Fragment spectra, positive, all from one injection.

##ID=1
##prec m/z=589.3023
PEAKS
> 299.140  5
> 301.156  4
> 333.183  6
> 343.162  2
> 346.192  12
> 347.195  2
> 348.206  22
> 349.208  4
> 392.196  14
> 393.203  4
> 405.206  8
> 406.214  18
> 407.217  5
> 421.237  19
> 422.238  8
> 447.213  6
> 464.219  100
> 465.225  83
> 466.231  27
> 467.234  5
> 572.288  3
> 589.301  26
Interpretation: C33H41N4O6+; most likely C33H40N4O6 as [M+H]+. No structure assigned. Likely class: Tetrapyrroles and derivatives. Elutes at 5.0 min.
Chance of each structure for C33H40N4O6 [M+H]+: CC=C1C(=CC2=NC(=Cc3[nH]c(CC4NC(=O)C(CC)=C4C)c(C)c3CCC(=O)O)C(CCC(=O)O)=C2C)NC(=O)C1C (in silico): 0.13; none of these: 0.87
Assigned peaks: 299.140 = C17H19N2O3+; 301.156 = C17H21N2O3+; 346.192 = C22H24N3O+; 348.206 = C22H26N3O+; 392.196 = C23H26N3O3+ (loss of C10H15NO3); 405.206 = C26H29O4+ (loss of C7H12N4O2); 406.214 = C24H28N3O3+ (loss of C9H13NO3); 464.219 = C26H30N3O5+ (loss of C7H11NO); 465.225 = C26H31N3O5+•; 589.301 = C33H41N4O6+ precursor

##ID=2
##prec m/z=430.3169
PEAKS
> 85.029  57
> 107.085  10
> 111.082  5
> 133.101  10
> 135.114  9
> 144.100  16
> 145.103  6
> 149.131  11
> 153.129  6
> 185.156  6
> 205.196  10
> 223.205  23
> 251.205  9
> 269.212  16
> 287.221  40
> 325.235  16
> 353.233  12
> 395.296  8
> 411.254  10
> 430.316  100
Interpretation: Best ion formula, uncertain: C23H44NO6+. A better scan would help confirm this. Elutes at 5.5 min.
Assigned peaks: 85.029 = C4H5O2+; 133.101 = C10H13+; 223.205 = C15H27O+; 269.212 = C16H29O3+ (loss of C7H15NO3); 287.221 = C16H31O4+ (loss of C7H13NO2); 353.233 = C20H33O5+ (loss of C3H11NO); 430.316 = C23H44NO6+ precursor

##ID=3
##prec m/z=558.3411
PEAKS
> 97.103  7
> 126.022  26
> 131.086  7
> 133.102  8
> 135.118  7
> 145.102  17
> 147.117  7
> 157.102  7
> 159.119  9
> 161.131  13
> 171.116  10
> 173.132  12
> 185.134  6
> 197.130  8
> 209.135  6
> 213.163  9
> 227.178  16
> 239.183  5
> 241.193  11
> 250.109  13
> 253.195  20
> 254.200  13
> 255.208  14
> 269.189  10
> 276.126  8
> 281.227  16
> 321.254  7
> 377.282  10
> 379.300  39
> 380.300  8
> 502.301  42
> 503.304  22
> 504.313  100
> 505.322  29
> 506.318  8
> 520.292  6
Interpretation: Small ions: 173.132 C13H17+, 147.117 C11H15+, 133.102 C10H13+, 131.086 C10H11+. No confident formula. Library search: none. Elutes at 5.6 min.

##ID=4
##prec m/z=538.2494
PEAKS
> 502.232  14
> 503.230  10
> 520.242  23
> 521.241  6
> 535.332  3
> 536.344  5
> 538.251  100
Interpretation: Best ion formula, uncertain: C30H34F2N3O4+. A better scan would help confirm this. Elutes at 5.5 min.

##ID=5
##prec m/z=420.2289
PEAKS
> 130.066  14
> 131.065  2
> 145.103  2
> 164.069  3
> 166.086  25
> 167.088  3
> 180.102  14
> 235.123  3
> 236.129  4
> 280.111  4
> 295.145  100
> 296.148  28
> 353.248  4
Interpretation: Best ion formula, uncertain: C25H30N3O3+. Elutes at 5.5 min.
Assigned peaks: 166.086 = C9H12NO2+; 180.102 = C10H14NO2+; 295.145 = C18H19N2O2+ (loss of C7H11NO)

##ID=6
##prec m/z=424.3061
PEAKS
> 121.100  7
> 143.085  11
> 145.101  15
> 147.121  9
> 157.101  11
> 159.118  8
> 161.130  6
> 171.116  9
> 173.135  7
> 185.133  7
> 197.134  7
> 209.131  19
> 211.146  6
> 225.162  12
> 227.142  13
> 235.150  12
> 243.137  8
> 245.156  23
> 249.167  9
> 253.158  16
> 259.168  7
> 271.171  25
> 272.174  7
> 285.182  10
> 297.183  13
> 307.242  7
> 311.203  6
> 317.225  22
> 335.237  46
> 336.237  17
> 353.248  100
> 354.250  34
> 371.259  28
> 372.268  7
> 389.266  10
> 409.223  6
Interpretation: [M+NH4]+ of C24H38O5; best candidate, uncertain: 7-Ketodeoxycholic acid, CC(CCC(=O)O)C1CCC2C3C(=O)CC4CC(O)CCC4(C)C3CC(O)C12C. Elutes at 5.3 min.

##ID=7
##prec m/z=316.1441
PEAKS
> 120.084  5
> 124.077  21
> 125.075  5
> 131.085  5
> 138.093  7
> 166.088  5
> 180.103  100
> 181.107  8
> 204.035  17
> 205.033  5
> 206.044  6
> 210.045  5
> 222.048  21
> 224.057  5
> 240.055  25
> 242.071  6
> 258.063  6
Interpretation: Reads as calcium adduct ion (CaC13H26NO5+). Elutes at 5.8 min.

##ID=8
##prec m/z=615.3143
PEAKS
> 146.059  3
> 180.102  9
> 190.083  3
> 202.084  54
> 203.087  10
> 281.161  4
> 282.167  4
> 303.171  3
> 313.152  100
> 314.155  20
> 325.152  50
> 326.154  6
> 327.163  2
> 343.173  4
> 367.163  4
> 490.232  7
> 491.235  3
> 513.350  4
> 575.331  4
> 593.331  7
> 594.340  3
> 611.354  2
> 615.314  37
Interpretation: Likely Urobilinogen, CCC1=C(C)C(Cc2[nH]c(Cc3[nH]c(CC4NC(=O)C(C)=C4CC)c(C)c3CCC(=O)O)c(CCC(=O)O)c2C)NC1=O (C33H44N4O6, [M+Na]+). Likely class: Tetrapyrroles and derivatives. Elutes at 5.8 min.
Chance of each structure for C33H44N4O6 [M+Na]+: Urobilinogen, CCC1=C(C)C(Cc2[nH]c(Cc3[nH]c(CC4NC(=O)C(C)=C4CC)c(C)c3CCC(=O)O)c(CCC(=O)O)c2C)NC1=O: 0.71; CCC1=C(C)C(Cc2[nH]c(Cc3[nH]c(CC4NC(=O)C(CC)=C4C)c(C)c3CCC(=O)O)c(CCC(=O)O)c2C)NC1=O: 0.08; none of these: 0.21
Assigned peaks: 180.102 = C10H14NO2+; 202.084 = C10H13NNaO2+; 313.152 = C16H22N2NaO3+; 325.152 = C17H22N2NaO3+; 490.232 = C26H33N3NaO5+ (loss of C7H11NO); 615.314 = C33H44N4NaO6+ precursor

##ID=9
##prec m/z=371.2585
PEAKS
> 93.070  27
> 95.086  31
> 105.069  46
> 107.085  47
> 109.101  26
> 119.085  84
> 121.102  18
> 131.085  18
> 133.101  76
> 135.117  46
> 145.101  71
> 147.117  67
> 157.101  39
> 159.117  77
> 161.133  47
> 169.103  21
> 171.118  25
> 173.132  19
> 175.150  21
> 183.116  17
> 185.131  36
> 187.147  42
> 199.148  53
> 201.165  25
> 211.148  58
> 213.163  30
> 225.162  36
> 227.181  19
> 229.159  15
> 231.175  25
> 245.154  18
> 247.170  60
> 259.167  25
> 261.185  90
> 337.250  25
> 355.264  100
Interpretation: The ion is C24H35O3+. Likely class: Steroids and steroid derivatives. Elutes at 5.1 min.
Assigned peaks: 93.070 = C7H9+; 95.086 = C7H11+; 105.069 = C8H9+; 107.085 = C8H11+; 109.101 = C8H13+; 119.085 = C9H11+; 121.102 = C9H13+; 131.085 = C10H11+; 133.101 = C10H13+; 135.117 = C10H15+; 145.101 = C11H13+; 147.117 = C11H15+; 157.101 = C12H13+; 159.117 = C12H15+; 161.133 = C12H17+; 171.118 = C13H15+; 173.132 = C13H17+ (loss of C11H18O3); 187.147 = C14H19+ (loss of C10H16O3); 199.148 = C15H19+ (loss of C9H16O3); 201.165 = C15H21+ (loss of C9H14O3); 211.148 = C16H19+ (loss of C8H16O3); 229.159 = C16H21O+ (loss of C8H14O2); 231.175 = C16H23O+ (loss of C8H12O2); 245.154 = C16H21O2+ (loss of C8H14O); 247.170 = C16H23O2+ (loss of C8H12O); 261.185 = C17H25O2+ (loss of C7H10O)

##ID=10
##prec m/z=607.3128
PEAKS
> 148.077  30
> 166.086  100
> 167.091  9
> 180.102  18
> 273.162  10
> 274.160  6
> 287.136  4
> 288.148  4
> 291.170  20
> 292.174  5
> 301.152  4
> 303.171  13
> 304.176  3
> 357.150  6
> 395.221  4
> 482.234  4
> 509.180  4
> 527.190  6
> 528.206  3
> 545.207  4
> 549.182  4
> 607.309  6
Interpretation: C33H43N4O7+; most likely C33H42N4O7 as [M+H]+. No structure assigned. Likely class: Tetrapyrroles and derivatives. Elutes at 5.2 min.
Assigned peaks: 148.077 = C9H10NO+; 166.086 = C9H12NO2+; 180.102 = C10H14NO2+; 274.160 = C20H20N+; 291.170 = C16H23N2O3+; 303.171 = C17H23N2O3+; 357.150 = C24H21O3+; 482.234 = C31H32NO4+ (loss of C2H11N3O3); 607.309 = C33H43N4O7+ precursor

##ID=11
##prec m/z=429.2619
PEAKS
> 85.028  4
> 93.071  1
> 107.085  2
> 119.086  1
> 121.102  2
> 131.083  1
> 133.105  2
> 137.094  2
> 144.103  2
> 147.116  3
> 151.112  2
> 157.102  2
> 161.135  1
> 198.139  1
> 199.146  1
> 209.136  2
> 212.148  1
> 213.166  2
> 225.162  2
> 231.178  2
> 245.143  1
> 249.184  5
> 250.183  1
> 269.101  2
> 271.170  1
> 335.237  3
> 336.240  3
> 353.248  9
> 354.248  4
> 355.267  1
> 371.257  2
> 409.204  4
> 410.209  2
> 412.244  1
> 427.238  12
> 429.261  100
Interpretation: Best ion formula, uncertain: C24H38NaO5+. Elutes at 5.3 min.

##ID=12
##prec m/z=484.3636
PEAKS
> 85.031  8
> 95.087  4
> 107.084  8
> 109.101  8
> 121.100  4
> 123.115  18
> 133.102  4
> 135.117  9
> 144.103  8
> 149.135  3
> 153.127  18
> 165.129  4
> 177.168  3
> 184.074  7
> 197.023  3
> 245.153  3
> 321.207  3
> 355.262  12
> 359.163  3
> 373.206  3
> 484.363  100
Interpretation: Small ions: 135.117 C10H15+, 133.102 C10H13+, 109.101 C8H13+. No confident formula. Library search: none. Elutes at 5.2 min.

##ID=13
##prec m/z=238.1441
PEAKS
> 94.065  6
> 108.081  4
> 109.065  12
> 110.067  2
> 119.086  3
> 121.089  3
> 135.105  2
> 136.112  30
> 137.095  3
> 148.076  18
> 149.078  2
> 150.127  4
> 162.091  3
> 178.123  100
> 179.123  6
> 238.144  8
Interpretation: C13H20NO3+; most likely C13H19NO3 as [M+H]+. No structure assigned. Elutes at 5.4 min.
Assigned peaks: 94.065 = C6H8N+ (loss of C7H12O3); 109.065 = C7H9O+ (loss of C6H11NO2); 136.112 = C9H14N+ (loss of C4H6O3); 148.076 = C9H10NO+ (loss of C4H10O2); 150.127 = C10H16N+ (loss of C3H4O3); 178.123 = C11H16NO+ (loss of C2H4O2); 238.144 = C13H20NO3+ precursor

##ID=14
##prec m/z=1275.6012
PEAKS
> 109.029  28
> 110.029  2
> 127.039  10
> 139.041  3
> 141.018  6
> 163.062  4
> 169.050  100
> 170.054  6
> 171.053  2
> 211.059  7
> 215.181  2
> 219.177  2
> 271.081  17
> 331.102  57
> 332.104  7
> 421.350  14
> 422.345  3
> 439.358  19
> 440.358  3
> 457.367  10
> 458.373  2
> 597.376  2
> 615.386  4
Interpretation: [M+H]+ of C61H94O28; probably Soyasaponin Af, CC(=O)OCC1OC(OC2C(O)COC(OC3C(O)C(C)(C)CC4C5=CCC6C7(C)CCC(OC8OC(C(=O)O)C(O)C(O)C8OC8OC(CO)C(O)C(O)C8O)C(C)(CO)C7CCC6(C)C5(C)CCC43C)C2O)C(OC(C)=O)C(OC(C)=O)C1OC(C)=O or a near isomer. Likely class: Organooxygen compounds. Elutes at 5.4 min.
Chance of each structure for C61H94O28 [M+H]+: Soyasaponin Af, CC(=O)OCC1OC(OC2C(O)COC(OC3C(O)C(C)(C)CC4C5=CCC6C7(C)CCC(OC8OC(C(=O)O)C(O)C(O)C8OC8OC(CO)C(O)C(O)C8O)C(C)(CO)C7CCC6(C)C5(C)CCC43C)C2O)C(OC(C)=O)C(OC(C)=O)C1OC(C)=O: 0.78; none of these: 0.22
Assigned peaks: 109.029 = C6H5O2+; 127.039 = C6H7O3+; 141.018 = C6H5O4+; 169.050 = C8H9O4+; 271.081 = C12H15O7+; 331.102 = C14H19O9+; 439.358 = C30H47O2+; 457.367 = C30H49O3+

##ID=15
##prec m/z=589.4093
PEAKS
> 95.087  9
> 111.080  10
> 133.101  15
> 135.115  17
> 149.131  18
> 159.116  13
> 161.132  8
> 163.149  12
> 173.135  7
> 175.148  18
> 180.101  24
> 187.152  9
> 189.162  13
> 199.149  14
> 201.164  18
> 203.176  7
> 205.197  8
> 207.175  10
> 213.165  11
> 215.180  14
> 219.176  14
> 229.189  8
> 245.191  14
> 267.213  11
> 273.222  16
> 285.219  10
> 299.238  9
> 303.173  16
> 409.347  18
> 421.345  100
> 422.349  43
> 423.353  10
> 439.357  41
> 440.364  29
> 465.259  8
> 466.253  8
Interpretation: The ion is C35H57O7+. A better scan would help confirm this. Elutes at 5.9 min.

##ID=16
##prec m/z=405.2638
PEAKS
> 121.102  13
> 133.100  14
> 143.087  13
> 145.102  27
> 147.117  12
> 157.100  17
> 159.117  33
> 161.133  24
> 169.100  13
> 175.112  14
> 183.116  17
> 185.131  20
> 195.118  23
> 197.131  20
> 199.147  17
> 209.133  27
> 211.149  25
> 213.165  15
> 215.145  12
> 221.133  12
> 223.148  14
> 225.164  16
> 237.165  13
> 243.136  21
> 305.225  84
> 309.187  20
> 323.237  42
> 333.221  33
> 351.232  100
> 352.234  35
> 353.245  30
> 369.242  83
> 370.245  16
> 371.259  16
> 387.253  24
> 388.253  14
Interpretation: [M+H]+ of C24H36O5; probably 3a-7,12-diketo-cholanic-acid, CC(CCC(=O)O)C1CCC2C3C(=O)CC4CC(O)CCC4(C)C3CC(=O)C12C or a near isomer. Likely class: Steroids and steroid derivatives. Elutes at 5.1 min.
Chance of each structure for C24H36O5 [M+H]+: 3a-7,12-diketo-cholanic-acid, CC(CCC(=O)O)C1CCC2C3C(=O)CC4CC(O)CCC4(C)C3CC(=O)C12C: 0.44; CC(CCC(=O)O)C1CC(=O)C2=C3CCC4CC(O)CCC4(C)C3CC(O)C21C: 0.05; CC12CCC(O)CC1CC(=O)C1(C)C2CC(=O)C2(C)C(CCCC(=O)O)CCC21: 0.05; 3alpha-Hydroxy-11,12-dioxo-5beta-cholan-24-oic Acid, CC(CCC(=O)O)C1CCC2C3CCC4CC(O)CCC4(C)C3C(=O)C(=O)C12C: 0.04; 2beta,3beta-Dihydroxy-6-oxo-5alpha-chol-7-en-24-oic acid, CC(CCC(=O)O)C1CCC2C3=CC(=O)C4CC(O)C(O)CC4(C)C3CCC21C: 0.03; none of these: 0.39
Assigned peaks: 133.100 = C10H13+; 143.087 = C11H11+; 145.102 = C11H13+; 147.117 = C11H15+; 159.117 = C12H15+; 161.133 = C12H17+; 175.112 = C12H15O+; 195.118 = C15H15+; 209.133 = C16H17+ (loss of C8H20O5); 211.149 = C16H19+ (loss of C8H18O5); 213.165 = C16H21+ (loss of C8H16O5); 221.133 = C17H17+ (loss of C7H20O5); 225.164 = C17H21+ (loss of C7H16O5); 323.237 = C23H31O+ (loss of CH6O4); 333.221 = C24H29O+ (loss of H8O4); 351.232 = C24H31O2+ (loss of 3 H2O); 369.242 = C24H33O3+ (loss of 2 H2O); 387.253 = C24H35O4+ (loss of H2O)

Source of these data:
Organism: Acinonyx jubatus
Acquired on: maXis
This injection: health: healthy; method: C18 positive ESI maXis; time: DAY 16; material: feces
Title: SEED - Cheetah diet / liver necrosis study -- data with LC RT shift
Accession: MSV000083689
